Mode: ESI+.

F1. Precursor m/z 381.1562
strong (>30%): 164.0707 187.0755 [C12H11O2+] 187.1120 [C13H15O+] 189.0913 [C12H13O2+] 196.0971 201.0909 [C13H13O2+] 203.1063 [C13H15O2+] 215.1069 [C14H15O2+] 217.0862 [C13H13O3+] 219.1019 [C13H15O3+] 227.1073 [C15H15O2+] 231.1020 [C14H15O3+] 233.1166 [C14H17O3+] 241.1229 [C16H17O2+] 243.1018 [C15H15O3+] 259.0966 [C15H15O4+] 259.1327 [C16H19O3+] 261.1115 [C15H17O4+] 275.1276 [C16H19O4+] 285.1114 [C17H17O4+ loss of C2H8O4] 289.1043 303.1220 [C17H19O5+ loss of C2H6O3] 347.1462 348.1430 349.1404 350.1232 363.1415 365.1581
Assignment: Likely formula C19H24O8 ([M+H]+, ion C19H25O8+). Estimated probability 0.78. Retention 5.5 min.
Structure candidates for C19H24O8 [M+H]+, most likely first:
3,15-Diacetyldeoxynivalenol, CC(=O)OCC12C(C=C(C)C(=O)C1O)OC1C(OC(C)=O)CC2(C)C12CO2 (9%)
CC(=O)OCC12C(C=C(C)C(=O)C1OC(C)=O)OC1C(O)CC2(C)C12CO2 (6%)
8-Oxodiacetoxyscirpenol, CC(=O)OCC12CC(=O)C(C)=CC1OC1C(O)C(OC(C)=O)C2(C)C12CO2 (6%)
not listed (79%)

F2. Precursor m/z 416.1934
strong (>30%): 137.0597 [C8H9O2+] 155.0705 [C8H11O3+] 175.0755 [C11H11O2+] 215.1070 [C14H15O2+] 231.1019 241.0857 245.1021 [C11H17O6+] 259.0959 269.1159 303.1226 [C17H19O5+] 311.1277 321.1317 349.1284 [C18H21O7+ loss of CH9NO2] 363.1443 [C19H23O7+ loss of 2 H2O + NH3] 381.1536 [C19H25O8+ loss of H2O + NH3] 399.1665 [C19H27O9+ loss of NH3] 414.2281
medium (5-30%): 167.0703 [C9H11O3+] 177.0913 [C11H13O2+] 217.0861 [C13H13O3+] 225.0914 [C15H13O2+] 229.0859 239.1072 [C16H15O2+] 245.0812 261.1125 283.1328 [C18H19O3+] 289.1068 [C16H17O5+] 367.1386 [C18H23O8+ loss of CH7NO]
Assignment: Likely formula C19H26O9 ([M+NH4]+, ion C19H30NO9+). A better scan would help confirm this. Estimated probability 0.86. Retention 5.6 min.

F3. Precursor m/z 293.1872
strong (>30%): 86.0970 [C5H12N+] 120.0810 [C8H10N+] 180.1020 [C10H14NO2+]
medium (5-30%): 145.1013 [C11H13+] 147.0806 [C10H11O+] 159.0806 [C11H11O+] 161.0962 [C11H13O+] 163.0754 [C10H11O2+] 173.0963 [C12H13O+] 175.0756 [C11H11O2+] 181.1056 187.0757 187.1118 [C13H15O+] 189.0910 [C12H13O2+] 191.1067 [C12H15O2+] 201.0911 [C13H13O2+ loss of C3H12N2O] 205.0863 [C12H13O3+ loss of C4H12N2] 215.0706 215.1070 [C14H15O2+ loss of C2H10N2O] 217.0861 219.1018 [C13H15O3+ loss of C3H10N2] 233.0809 233.1174 [C14H17O3+ loss of C2H8N2] 235.0964 247.0962 262.1064 275.1276 293.1859 [C16H25N2O3+ (precursor)]
Assignment: [M+H]+ of C16H24N2O3; a weak lead is COC(=O)C(Cc1ccccc1)NC(=O)C(N)CC(C)C or something close to it. Class: Carboxylic acids and derivatives. Estimated probability 0.52. Retention 5.6 min.
Structure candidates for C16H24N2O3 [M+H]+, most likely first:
COC(=O)C(Cc1ccccc1)NC(=O)C(N)CC(C)C (39%)
not listed (61%)

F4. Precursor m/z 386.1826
strong (>30%): 88.0399 127.0392 [C6H7O3+] 175.1121 [C12H15O+] 177.0912 [C11H13O2+] 189.0911 [C12H13O2+] 199.0424 201.0910 [C13H13O2+] 203.1067 [C13H15O2+] 205.0860 [C12H13O3+] 217.0530 219.1016 [C13H15O3+] 227.1067 [C15H15O2+] 229.0862 231.1015 233.0813 239.1066 [C16H15O2+] 245.1174 [C15H17O3+] 247.0970 273.1125 [C16H17O4+] 275.0911 [C15H15O5+] 281.1176 291.1220 [C16H19O5+ loss of C2H9NO3] 301.0203 307.1174 [C16H19O6+ loss of C2H9NO2] 337.1275 [C17H21O7+ loss of CH7NO] 351.1442 [C18H23O7+ loss of H2O + NH3] 354.1918 369.1551 [C18H25O8+ loss of NH3]
Assignment: Best ion formula, uncertain: C18H28NO8+. Estimated probability 0.81. Retention 5.6 min.

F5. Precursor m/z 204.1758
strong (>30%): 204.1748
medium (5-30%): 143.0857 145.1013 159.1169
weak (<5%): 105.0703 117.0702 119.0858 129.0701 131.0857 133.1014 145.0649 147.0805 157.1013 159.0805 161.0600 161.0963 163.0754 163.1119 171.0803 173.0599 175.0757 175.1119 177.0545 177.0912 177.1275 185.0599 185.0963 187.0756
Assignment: Best ion formula, uncertain: C14H22N+. Retention 5.6 min.

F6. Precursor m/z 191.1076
strong (>30%): 131.0857 [C10H11+ loss of C2H4O2] 189.0912 191.1068 [C12H15O2+ (precursor)]
medium (5-30%): 91.0548 [C7H7+] 105.0703 [C8H9+ loss of C4H6O2] 107.0860 [C8H11+ loss of C4H4O2] 109.1016 [C8H13+ loss of C4H2O2] 117.0702 [C9H9+ loss of C3H6O2] 119.0858 [C9H11+ loss of C3H4O2] 121.0651 [C8H9O+ loss of C4H6O] 131.0493 [C9H7O+ loss of C3H8O] 133.0650 [C9H9O+ loss of C3H6O] 133.1013 [C10H13+ loss of C2H2O2] 135.0806 [C9H11O+ loss of C3H4O] 145.0649 [C10H9O+ loss of C2H6O] 145.1013 [C11H13+ loss of CH2O2] 147.0806 [C10H11O+ loss of C2H4O] 149.0235 149.0599 [C9H9O2+ loss of C3H6] 149.0963 [C10H13O+ loss of C2H2O] 159.0805 [C11H11O+ loss of CH4O] 161.0597 [C10H9O2+ loss of C2H6] 161.0962 [C11H13O+ loss of CH2O] 163.0754 [C10H11O2+ loss of C2H4] 163.1119 [C11H15O+ loss of CO] 173.0963 [C12H13O+ loss of H2O] 189.0551 189.1276
Assignment: Ion formula C12H15O2+; adduct and structure open. Estimated probability 1.00. Retention 5.6 min.

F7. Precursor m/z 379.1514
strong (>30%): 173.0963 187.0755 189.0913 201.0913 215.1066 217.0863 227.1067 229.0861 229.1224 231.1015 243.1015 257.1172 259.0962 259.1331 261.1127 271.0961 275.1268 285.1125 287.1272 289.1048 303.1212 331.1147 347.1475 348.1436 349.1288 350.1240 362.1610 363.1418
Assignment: Likely calcium adduct ion: CaC18H29NO3S+. Estimated probability 0.68. Retention 5.6 min.

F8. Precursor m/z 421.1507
strong (>30%): 421.1481 [C21H25O9+ (precursor)]
medium (5-30%): 109.0652 [C7H9O+] 189.0908 [C12H13O2+] 197.0961 [C14H13O+] 201.0913 [C13H13O2+] 213.0911 [C14H13O2+] 227.1068 [C15H15O2+] 239.1063 [C16H15O2+] 243.1014 [C15H15O3+] 255.1012 [C16H15O3+] 267.1013 [C17H15O3+] 271.0965 [C16H15O4+] 271.1326 [C17H19O3+] 283.0962 [C17H15O4+] 283.1334 [C18H19O3+] 285.1116 [C17H17O4+] 299.1274 [C18H19O4+] 301.1046 315.1209 345.1310 359.1473 361.1248 371.1114 [C20H19O7+ loss of CH6O2] 389.1245 [C20H21O8+ loss of CH4O] 403.1401 [C21H23O8+ loss of H2O] 403.1710 404.1708 405.1557
Assignment: Likely formula C21H24O9 ([M+H]+, ion C21H25O9+). Estimated probability 0.83. Retention 5.7 min.

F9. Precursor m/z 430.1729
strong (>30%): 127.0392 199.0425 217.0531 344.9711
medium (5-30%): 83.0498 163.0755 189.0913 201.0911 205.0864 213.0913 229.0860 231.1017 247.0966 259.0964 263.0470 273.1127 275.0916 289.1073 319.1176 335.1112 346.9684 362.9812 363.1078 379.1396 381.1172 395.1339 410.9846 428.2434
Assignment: Mass differences fit H2O + NH3 to 395.1339. Low-mass fragments fit 83.0498 C5H7O+. Retention 5.7 min.

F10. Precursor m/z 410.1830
strong (>30%): 159.0807 [C11H11O+] 173.0962 [C12H13O+] 201.0914 [C13H13O2+] 213.0912 [C14H13O2+] 215.1067 [C14H15O2+] 227.1067 [C15H15O2+] 241.1224 [C16H17O2+] 243.1024 [C15H15O3+] 257.1170 [C16H17O3+] 259.0970 [C15H15O4+] 271.0968 273.1127 [C16H17O4+] 285.1117 [C17H17O4+] 287.1281 [C17H19O4+] 303.1213 313.1078 [C18H17O5+ loss of C2H11NO3] 317.1009 331.1165 [C18H19O6+ loss of C2H9NO2] 331.1525 333.1313 359.1112 361.1267 375.1446 [C20H23O7+ loss of H2O + NH3] 377.1199 378.1544 [C19H24NO7+ loss of CH4O] 393.1531 [C20H25O8+ loss of NH3] 408.2378 410.1782 [C20H28NO8+ (precursor)]
Assignment: Best ion formula, uncertain: C20H28NO8+. Estimated probability 0.59. Retention 5.7 min.

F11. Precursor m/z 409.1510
strong (>30%): 227.1064 [C15H15O2+] 243.1016 [C15H15O3+] 255.1014 [C16H15O3+] 269.1171 [C17H17O3+] 271.0970 [C16H15O4+] 273.1127 [C16H17O4+] 287.1273 [C17H19O4+] 331.1177 [C18H19O6+ loss of C2H6O3] 359.1118 [C19H19O7+ loss of CH6O2] 376.1404 391.1369 393.1541 407.1316 407.1769 407.2192 409.1479 [C20H25O9+ (precursor)]
medium (5-30%): 213.0916 [C14H13O2+] 215.1068 [C14H15O2+] 245.1169 [C15H17O3+] 257.1167 [C16H17O3+] 285.1122 [C17H17O4+] 289.1068 [C16H17O5+] 315.1212 375.1435 377.1201 378.1188 378.1551 392.1714
Assignment: Best ion formula, uncertain: C20H25O9+. Estimated probability 0.85. Retention 5.7 min.

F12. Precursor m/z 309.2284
strong (>30%): 59.0499 [C3H7O+]
medium (5-30%): 57.0342 [C3H5O+] 117.0913 [C6H13O2+] 147.0807 [C10H11O+] 159.0804 161.0962 [C11H13O+] 163.0756 175.0756 175.1330 [C9H19O3+] 189.0912 191.0704 203.0705 203.1067 205.0861 217.0865 231.1019 233.0812 233.1173 235.0968 249.0762 249.1125 251.1073 276.1216 278.1018 291.1220
weak (<5%): 177.0914 191.1069 293.1392
Assignment: [M+H]+ of C15H32O6; a weak lead is PPG (5), CC(O)COC(C)COC(C)COC(C)COC(C)CO or something close to it. Class: Organooxygen compounds. Estimated probability 0.57. Retention 5.7 min.
Structure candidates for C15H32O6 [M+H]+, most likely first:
PPG (5), CC(O)COC(C)COC(C)COC(C)COC(C)CO (43%)
CC(O)COC(C)COCC(C)OCC(C)OCC(C)O (14%)
not listed (43%)

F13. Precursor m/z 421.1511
strong (>30%): 421.1483 [C21H25O9+ (precursor)]
medium (5-30%): 177.0911 [C11H13O2+] 189.0911 [C12H13O2+] 201.0911 [C13H13O2+] 203.0706 [C12H11O3+] 217.0866 [C13H13O3+] 225.0911 [C15H13O2+] 227.1072 [C15H15O2+] 239.1067 [C16H15O2+] 241.0858 [C15H13O3+] 253.1219 [C17H17O2+] 255.1011 [C16H15O3+] 257.1169 [C16H17O3+] 269.1169 [C17H17O3+] 271.0957 [C16H15O4+] 273.1114 [C16H17O4+] 285.1118 [C17H17O4+] 297.1128 [C18H17O4+] 299.1277 [C18H19O4+] 301.1058 327.1222 [C19H19O5+ loss of C2H6O4] 343.1176 [C19H19O6+ loss of C2H6O3] 359.1470 361.1260 389.1239 [C20H21O8+ loss of CH4O] 403.1386 [C21H23O8+ loss of H2O] 403.1743 405.1536
Assignment: Likely formula C21H24O9 ([M+H]+, ion C21H25O9+). Estimated probability 0.83. Retention 5.8 min.

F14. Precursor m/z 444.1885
strong (>30%): 159.0809 [C11H11O+] 163.0755 [C10H11O2+] 201.0916 [C13H13O2+] 215.1071 [C14H15O2+] 227.1070 [C15H15O2+] 229.0861 [C14H13O3+] 241.1229 [C16H17O2+] 243.1018 [C15H15O3+] 245.1178 [C15H17O3+] 255.1021 259.0970 273.1125 275.0918 285.1125 [C17H17O4+] 287.1278 [C17H19O4+] 289.1076 297.1111 299.0917 [C17H15O5+] 301.1074 [C17H17O5+] 315.1230 [C18H19O5+] 319.1179 [C17H19O6+] 331.1173 [C18H19O6+] 333.1338 [C18H21O6+] 349.1276 [C18H21O7+ loss of C2H9NO3] 363.1444 [C19H23O7+ loss of CH7NO3] 377.1239 [C19H21O8+ loss of CH9NO2] 395.1329 [C19H23O9+ loss of CH7NO] 409.1499 [C20H25O9+ loss of H2O + NH3]
Assignment: Best ion formula, uncertain: C20H30NO10+. Estimated probability 0.54. Retention 5.8 min.

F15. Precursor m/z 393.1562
strong (>30%): 227.1069 [C15H15O2+] 287.1271 [C17H19O4+] 299.1273 [C18H19O4+ loss of C2H6O4] 315.1213 375.1423 393.1551 [C20H25O8+ (precursor)]
medium (5-30%): 201.0912 [C13H13O2+] 213.0914 [C14H13O2+] 215.1071 [C14H15O2+] 217.0865 [C13H13O3+] 231.1018 [C14H15O3+] 241.0867 [C15H13O3+] 241.1226 [C16H17O2+] 243.1020 [C15H15O3+] 245.1175 [C15H17O3+] 255.1009 [C16H15O3+] 257.0807 [C15H13O4+] 257.1173 [C16H17O3+] 259.0968 [C15H15O4+] 269.1173 [C17H17O3+] 271.0964 [C16H15O4+] 271.1329 [C17H19O3+] 273.1122 [C16H17O4+] 285.1117 [C17H17O4+] 317.1369 347.1471 377.1598 391.1790
Assignment: Likely formula C20H24O8 ([M+H]+, ion C20H25O8+). Estimated probability 0.73. Retention 5.8 min.

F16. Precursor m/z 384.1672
strong (>30%): 157.1013 [C12H13+] 177.0910 [C11H13O2+] 187.0753 [C12H11O2+] 189.0914 [C12H13O2+] 201.0913 [C13H13O2+] 203.1068 [C13H15O2+] 205.0860 [C12H13O3+] 217.0861 [C13H13O3+] 227.1066 [C15H15O2+] 229.0860 231.1019 [C14H15O3+] 245.0808 245.1170 [C15H17O3+] 247.0962 [C14H15O4+] 259.0959 [C15H15O4+] 273.1118 [C16H17O4+] 287.1273 [C17H19O4+ loss of CH7NO4] 289.1067 [C16H17O5+ loss of C2H9NO3] 305.1014 [C16H17O6+ loss of C2H9NO2] 307.1172 [C16H19O6+ loss of C2H7NO2] 335.1117 [C17H19O7+ loss of CH7NO] 349.1289 [C18H21O7+ loss of H2O + NH3] 349.1641 351.1043 351.1451 352.1379 [C17H22NO7+ loss of CH4O] 367.1377 [C18H23O8+ loss of NH3] 384.1657 [C18H26NO8+ (precursor)]
Assignment: Best ion formula, uncertain: C18H26NO8+. Estimated probability 0.89. Retention 5.8 min.

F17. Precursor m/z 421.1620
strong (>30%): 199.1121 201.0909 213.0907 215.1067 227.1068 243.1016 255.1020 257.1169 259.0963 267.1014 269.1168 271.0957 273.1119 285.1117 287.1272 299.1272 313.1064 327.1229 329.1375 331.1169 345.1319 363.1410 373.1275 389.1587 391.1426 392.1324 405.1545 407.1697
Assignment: Likely metal adduct ion. Estimated probability 0.67. Retention 5.8 min.

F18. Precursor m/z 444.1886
strong (>30%): 86.0969 119.0856 [C9H11+] 213.0909 [C14H13O2+] 217.0857 [C13H13O3+] 229.0862 [C14H13O3+] 231.1022 [C14H15O3+] 243.1017 [C15H15O3+] 245.0806 249.1118 [C14H17O4+] 255.1011 257.1169 269.1170 [C17H17O3+] 273.1117 287.1266 289.1066 315.1227 [C18H19O5+] 331.1180 [C18H19O6+] 335.1118 [C17H19O7+] 347.1115 [C18H19O7+ loss of C2H11NO3] 349.1275 [C18H21O7+ loss of C2H9NO3] 363.1438 [C19H23O7+ loss of CH7NO3] 367.1386 [C18H23O8+ loss of C2H7NO2] 377.1224 [C19H21O8+ loss of CH9NO2] 391.1386 [C20H23O8+ loss of 2 H2O + NH3] 395.1326 [C19H23O9+ loss of CH7NO] 409.1488 [C20H25O9+ loss of H2O + NH3] 427.1614 [C20H27O10+ loss of NH3] 428.2423
Assignment: Best ion formula, uncertain: C20H30NO10+. Estimated probability 0.59. Retention 5.9 min.

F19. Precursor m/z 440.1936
strong (>30%): 103.0395 [C4H7O3+] 113.0237 [C5H5O3+] 163.0603 [C6H11O5+]
medium (5-30%): 61.0292 [C2H5O2+] 83.0496 [C5H7O+] 131.0341 [C5H7O4+] 155.1066 [C9H15O2+] 187.1331 [C10H19O3+] 239.1066 [C16H15O2+] 243.0500 [C10H11O7+] 243.1013 [C15H15O3+] 259.0956 261.0604 [C10H13O8+] 271.0966 273.1121 [C16H17O4+] 285.1118 301.1071 343.1174 [C19H19O6+ loss of C2H11NO3] 345.1337 [C19H21O6+ loss of C2H9NO3] 347.1125 [C18H19O7+ loss of C3H11NO2] 361.1267 363.1445 [C19H23O7+ loss of C2H7NO2] 373.1290 [C20H21O7+ loss of CH9NO2] 389.1235 391.1392 [C20H23O8+ loss of CH7NO] 405.1538 [C21H25O8+ loss of H2O + NH3] 438.2474 440.1926 [C21H30NO9+ (precursor)]
Assignment: Best ion formula, uncertain: C21H30NO9+. Another ion of the same compound would help confirm this. Estimated probability 0.80. Retention 5.9 min.

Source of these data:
Listed for the study as a whole: Synechococcus, environmental samples
MS platform: Q Exactive HF-X
Preparation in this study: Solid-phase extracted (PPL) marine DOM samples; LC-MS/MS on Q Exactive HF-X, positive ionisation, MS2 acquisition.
Method: positive mode, MS2, Q Exactive HF-X
Project: DOM Interlab-LCMS 2021 - lab 18
Keywords: DOM, Interlab LCMS
Accession: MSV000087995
